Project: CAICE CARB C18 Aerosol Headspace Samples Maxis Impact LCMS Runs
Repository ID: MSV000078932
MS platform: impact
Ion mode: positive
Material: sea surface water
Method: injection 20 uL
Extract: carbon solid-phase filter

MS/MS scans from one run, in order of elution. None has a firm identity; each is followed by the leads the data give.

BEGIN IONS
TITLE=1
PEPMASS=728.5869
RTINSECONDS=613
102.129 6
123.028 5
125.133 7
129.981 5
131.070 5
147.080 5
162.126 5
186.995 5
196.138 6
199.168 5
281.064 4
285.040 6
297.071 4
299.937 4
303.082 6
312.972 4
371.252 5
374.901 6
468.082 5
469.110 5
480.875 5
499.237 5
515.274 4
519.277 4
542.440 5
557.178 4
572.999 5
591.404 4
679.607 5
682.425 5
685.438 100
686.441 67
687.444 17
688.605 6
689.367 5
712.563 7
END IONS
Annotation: By mass alone: 125.133 C9H17+, 102.129 C6H16N+. Formula: undetermined. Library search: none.

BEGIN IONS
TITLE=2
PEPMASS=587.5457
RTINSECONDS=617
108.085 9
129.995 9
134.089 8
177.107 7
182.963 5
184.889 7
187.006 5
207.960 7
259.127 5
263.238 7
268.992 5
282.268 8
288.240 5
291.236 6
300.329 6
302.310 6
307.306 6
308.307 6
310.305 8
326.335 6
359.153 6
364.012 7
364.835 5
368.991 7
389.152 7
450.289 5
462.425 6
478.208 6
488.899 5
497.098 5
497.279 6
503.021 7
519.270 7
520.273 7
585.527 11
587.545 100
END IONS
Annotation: Best ion formula, uncertain: C36H72N2NaO2+. This ion alone may not settle the call.

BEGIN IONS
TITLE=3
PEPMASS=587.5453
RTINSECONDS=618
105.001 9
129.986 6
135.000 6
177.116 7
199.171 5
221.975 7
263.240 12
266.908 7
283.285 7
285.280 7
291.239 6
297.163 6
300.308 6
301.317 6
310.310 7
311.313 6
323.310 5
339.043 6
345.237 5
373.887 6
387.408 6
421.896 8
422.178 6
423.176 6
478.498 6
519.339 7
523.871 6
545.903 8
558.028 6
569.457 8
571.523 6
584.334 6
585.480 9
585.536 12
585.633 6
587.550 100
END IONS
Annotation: The ion is C36H72N2NaO2+. This ion alone may not settle the call.
